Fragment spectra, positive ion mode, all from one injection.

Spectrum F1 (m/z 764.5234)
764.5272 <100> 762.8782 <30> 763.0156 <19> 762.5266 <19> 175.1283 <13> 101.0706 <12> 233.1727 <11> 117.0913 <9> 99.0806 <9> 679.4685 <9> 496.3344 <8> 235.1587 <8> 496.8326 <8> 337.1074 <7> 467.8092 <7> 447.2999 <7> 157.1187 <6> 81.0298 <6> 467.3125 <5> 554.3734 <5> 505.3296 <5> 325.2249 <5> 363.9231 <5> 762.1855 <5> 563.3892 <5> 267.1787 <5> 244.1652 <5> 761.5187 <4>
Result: Fragments with one fitting formula: 101.0706 C4H9N2O+, 99.0806 C6H11O+. No confident formula. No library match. Eluted at 9.2 min.

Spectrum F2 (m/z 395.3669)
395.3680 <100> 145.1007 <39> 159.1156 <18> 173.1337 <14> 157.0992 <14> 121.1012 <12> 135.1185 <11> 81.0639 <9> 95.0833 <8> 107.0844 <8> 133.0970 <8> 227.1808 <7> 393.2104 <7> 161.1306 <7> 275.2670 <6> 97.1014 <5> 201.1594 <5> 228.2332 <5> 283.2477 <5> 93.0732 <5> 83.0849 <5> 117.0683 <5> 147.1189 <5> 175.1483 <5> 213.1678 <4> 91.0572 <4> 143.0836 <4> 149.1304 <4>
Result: Fragments with one fitting formula: 159.1156 C12H15+, 145.1007 C11H13+, 121.1012 C9H13+, 107.0844 C8H11+, 97.1014 C7H13+, 83.0849 C6H11+. No confident formula. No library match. Eluted at 9.3 min.

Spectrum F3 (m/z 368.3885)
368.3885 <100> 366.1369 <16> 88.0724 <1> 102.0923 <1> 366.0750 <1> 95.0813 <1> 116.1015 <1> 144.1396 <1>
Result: Ion formula probably C24H50NO+. The call may need more than this one scan. Eluted at 9.5 min.

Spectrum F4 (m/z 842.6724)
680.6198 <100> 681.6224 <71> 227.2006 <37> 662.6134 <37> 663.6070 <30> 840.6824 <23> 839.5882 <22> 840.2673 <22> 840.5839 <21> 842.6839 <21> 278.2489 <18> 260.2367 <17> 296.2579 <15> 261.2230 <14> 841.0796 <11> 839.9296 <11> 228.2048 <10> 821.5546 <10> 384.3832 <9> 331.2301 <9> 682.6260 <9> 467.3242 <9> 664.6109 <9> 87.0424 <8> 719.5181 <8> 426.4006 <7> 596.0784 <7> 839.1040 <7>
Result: Ion formula probably C48H92NO10+. A better scan would help confirm this. Eluted at 9.4 min.

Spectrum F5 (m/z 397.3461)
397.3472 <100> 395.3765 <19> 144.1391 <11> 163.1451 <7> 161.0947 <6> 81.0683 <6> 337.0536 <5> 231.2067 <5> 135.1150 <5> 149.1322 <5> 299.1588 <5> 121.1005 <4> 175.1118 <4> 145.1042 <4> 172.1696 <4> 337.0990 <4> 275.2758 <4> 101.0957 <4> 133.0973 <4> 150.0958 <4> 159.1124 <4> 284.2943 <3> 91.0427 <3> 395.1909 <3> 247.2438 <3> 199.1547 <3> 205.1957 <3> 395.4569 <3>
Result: Fragments with one fitting formula: 149.1322 C11H17+, 121.1005 C9H13+, 101.0957 C6H13O+. No confident formula. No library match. Eluted at 9.4 min.

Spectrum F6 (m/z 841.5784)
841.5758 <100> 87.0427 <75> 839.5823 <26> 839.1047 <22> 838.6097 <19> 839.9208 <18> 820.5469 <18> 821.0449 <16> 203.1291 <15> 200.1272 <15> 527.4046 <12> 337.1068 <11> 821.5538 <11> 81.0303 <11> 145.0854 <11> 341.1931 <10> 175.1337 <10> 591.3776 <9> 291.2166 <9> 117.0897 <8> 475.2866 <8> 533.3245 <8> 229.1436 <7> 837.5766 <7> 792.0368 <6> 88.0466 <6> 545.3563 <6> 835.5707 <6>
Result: Fragments with one fitting formula: 145.0854 C7H13O3+, 87.0427 C4H7O2+. No confident formula. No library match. Eluted at 9.2 min.

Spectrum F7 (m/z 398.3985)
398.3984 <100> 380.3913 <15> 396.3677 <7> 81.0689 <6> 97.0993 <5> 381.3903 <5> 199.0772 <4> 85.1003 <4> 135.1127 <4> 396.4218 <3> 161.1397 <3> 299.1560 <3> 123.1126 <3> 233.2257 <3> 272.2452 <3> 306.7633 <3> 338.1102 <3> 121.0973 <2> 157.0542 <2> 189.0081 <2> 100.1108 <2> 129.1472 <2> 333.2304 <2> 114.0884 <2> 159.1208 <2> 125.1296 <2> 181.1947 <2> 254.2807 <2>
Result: Ion formula probably C25H52NO2+. Eluted at 9.2 min.

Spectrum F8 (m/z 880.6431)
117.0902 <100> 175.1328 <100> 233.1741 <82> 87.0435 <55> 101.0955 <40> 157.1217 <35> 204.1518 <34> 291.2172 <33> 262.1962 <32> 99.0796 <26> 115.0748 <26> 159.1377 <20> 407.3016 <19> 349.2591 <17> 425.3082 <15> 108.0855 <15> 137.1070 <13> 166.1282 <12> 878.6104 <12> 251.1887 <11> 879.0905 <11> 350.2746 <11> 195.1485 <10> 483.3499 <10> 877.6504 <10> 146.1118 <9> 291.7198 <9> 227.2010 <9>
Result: Fragments with one fitting formula: 159.1377 C9H19O2+, 157.1217 C9H17O2+, 137.1070 C8H13N2+, 117.0902 C6H13O2+, 115.0748 C6H11O2+, 101.0955 C6H13O+, 87.0435 C4H7O2+. No confident formula. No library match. Eluted at 9.3 min.

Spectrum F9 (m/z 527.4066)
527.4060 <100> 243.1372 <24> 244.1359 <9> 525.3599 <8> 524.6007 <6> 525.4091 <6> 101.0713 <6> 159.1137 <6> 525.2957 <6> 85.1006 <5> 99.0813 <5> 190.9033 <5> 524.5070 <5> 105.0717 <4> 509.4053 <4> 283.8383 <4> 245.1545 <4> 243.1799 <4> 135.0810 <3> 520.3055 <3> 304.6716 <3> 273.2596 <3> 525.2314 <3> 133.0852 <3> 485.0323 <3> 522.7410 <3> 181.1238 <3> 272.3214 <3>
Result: Fragments with one fitting formula: 133.0852 C6H13O3+, 85.1006 C6H13+. No confident formula. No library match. Eluted at 9.2 min.

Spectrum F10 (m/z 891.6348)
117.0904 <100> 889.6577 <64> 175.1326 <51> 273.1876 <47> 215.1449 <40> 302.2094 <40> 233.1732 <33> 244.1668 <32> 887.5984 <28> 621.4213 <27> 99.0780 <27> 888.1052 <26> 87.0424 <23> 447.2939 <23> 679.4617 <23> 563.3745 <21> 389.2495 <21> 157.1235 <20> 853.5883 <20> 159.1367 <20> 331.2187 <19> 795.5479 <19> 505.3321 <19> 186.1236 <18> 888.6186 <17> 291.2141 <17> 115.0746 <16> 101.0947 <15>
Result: Fragments with one fitting formula: 117.0904 C6H13O2+, 115.0746 C6H11O2+. No confident formula. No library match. Eluted at 9.3 min.

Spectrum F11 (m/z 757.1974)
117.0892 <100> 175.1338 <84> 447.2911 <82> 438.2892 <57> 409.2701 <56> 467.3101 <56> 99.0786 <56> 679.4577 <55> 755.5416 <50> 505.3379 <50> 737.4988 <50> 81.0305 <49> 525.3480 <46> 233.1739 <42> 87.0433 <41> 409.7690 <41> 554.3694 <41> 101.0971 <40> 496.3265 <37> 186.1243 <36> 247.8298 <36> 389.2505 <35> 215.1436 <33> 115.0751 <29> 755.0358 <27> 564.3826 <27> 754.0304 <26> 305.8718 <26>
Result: Fragments with one fitting formula: 115.0751 C6H11O2+, 87.0433 C4H7O2+. No confident formula. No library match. Eluted at 9.2 min.

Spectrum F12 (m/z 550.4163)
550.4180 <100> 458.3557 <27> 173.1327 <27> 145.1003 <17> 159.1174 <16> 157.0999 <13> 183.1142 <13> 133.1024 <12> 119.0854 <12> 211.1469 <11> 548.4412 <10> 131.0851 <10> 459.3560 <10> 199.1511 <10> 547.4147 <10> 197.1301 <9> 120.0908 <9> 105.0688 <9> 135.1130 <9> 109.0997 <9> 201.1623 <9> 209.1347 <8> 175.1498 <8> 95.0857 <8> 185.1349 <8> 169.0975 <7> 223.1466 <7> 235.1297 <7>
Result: Fragments with one fitting formula: 157.0999 C12H13+, 145.1003 C11H13+, 131.0851 C10H11+, 119.0854 C9H11+, 109.0997 C8H13+, 105.0688 C8H9+, 95.0857 C7H11+. No confident formula. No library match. Eluted at 9.3 min.

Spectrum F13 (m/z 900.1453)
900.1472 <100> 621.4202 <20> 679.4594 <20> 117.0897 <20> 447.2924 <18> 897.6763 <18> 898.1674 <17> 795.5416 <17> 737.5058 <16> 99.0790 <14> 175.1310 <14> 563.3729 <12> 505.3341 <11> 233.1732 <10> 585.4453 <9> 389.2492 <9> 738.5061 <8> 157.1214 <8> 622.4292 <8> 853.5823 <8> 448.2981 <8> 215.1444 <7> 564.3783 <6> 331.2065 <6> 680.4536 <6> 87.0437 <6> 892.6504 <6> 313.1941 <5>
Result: Fragments with one fitting formula: 157.1214 C9H17O2+, 87.0437 C4H7O2+. No confident formula. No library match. Eluted at 9.3 min.

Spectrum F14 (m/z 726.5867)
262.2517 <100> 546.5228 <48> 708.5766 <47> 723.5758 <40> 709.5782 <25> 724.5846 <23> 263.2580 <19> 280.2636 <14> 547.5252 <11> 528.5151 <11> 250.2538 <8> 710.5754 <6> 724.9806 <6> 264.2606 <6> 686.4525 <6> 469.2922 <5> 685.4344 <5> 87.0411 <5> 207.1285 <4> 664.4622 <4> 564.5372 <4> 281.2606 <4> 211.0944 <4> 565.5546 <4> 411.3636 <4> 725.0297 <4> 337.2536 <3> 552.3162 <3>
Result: Tentatively the lipid HexCer 36:2;O2 (C42H79NO8, [M+H]+). Eluted at 9.3 min.
Peak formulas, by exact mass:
  m/z 709.5782 C42H79NO7+•
  m/z 708.5766 C42H78NO7+
  m/z 546.5228 C36H68NO2+
  m/z 262.2517 C18H32N+
  m/z 211.0944 C11H15O4+

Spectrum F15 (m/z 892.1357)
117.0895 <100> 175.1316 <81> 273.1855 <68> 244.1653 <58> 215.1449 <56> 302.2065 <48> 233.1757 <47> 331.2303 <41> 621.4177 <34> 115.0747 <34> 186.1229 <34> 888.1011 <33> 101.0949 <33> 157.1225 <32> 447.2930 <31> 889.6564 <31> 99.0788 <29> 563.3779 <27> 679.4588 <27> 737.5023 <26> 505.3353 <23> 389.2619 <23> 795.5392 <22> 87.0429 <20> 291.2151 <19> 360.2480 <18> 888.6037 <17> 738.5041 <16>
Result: Fragments with one fitting formula: 115.0747 C6H11O2+, 87.0429 C4H7O2+. No confident formula. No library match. Eluted at 9.3 min.

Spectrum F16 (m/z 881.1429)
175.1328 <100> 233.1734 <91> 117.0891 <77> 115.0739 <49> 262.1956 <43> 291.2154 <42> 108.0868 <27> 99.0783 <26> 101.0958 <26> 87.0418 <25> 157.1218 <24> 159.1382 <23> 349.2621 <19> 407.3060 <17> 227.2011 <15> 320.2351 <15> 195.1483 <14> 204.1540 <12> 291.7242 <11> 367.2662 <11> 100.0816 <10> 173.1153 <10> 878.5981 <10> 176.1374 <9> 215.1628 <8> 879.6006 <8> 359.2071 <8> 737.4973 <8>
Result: Fragments with one fitting formula: 157.1218 C9H17O2+, 101.0958 C6H13O+. No confident formula. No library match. Eluted at 9.4 min.

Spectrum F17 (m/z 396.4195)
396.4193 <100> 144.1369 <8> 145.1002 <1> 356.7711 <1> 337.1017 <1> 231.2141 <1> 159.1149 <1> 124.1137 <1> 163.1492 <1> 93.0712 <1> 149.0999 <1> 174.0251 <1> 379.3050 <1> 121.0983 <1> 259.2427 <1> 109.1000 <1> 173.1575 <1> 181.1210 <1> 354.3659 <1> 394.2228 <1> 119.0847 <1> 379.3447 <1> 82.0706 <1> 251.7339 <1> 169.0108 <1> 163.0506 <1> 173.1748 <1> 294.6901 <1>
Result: Ion formula probably C26H54NO+. A better scan would help confirm this. Eluted at 9.4 min.

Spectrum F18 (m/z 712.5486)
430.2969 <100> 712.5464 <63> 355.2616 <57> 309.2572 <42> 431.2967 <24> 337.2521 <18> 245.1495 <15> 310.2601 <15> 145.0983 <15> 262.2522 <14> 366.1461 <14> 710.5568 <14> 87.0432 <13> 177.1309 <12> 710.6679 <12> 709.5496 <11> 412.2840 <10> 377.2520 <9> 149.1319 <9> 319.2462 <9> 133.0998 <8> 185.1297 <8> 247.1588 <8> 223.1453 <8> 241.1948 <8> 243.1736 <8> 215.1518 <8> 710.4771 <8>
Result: Likely formula C44H73NO6 ([M+H]+, ion C44H74NO6+). Eluted at 9.3 min.

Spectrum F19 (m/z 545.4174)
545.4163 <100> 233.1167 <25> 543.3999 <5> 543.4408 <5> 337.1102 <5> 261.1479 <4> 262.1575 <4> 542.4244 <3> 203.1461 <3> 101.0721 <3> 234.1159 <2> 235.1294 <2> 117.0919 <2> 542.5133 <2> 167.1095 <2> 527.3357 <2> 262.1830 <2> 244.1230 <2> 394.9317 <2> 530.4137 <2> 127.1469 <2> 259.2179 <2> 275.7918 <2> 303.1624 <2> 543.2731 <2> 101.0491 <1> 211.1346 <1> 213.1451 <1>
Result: Ion formula probably C34H57O5+. A better scan would help confirm this. Eluted at 9.2 min.
Peak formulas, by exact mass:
  m/z 545.4163 C34H57O5+ (precursor)
  m/z 261.1479 C16H21O3+
  m/z 233.1167 C14H17O3+
  m/z 127.1469 C9H19+

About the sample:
Sample origin: Homo sapiens
Instrument: maXis
Preparation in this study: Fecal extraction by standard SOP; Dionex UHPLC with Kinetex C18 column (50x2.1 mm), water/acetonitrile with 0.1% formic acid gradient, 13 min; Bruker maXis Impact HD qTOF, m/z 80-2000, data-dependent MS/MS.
Sample: material: feces
Data set: Danone fermentation study
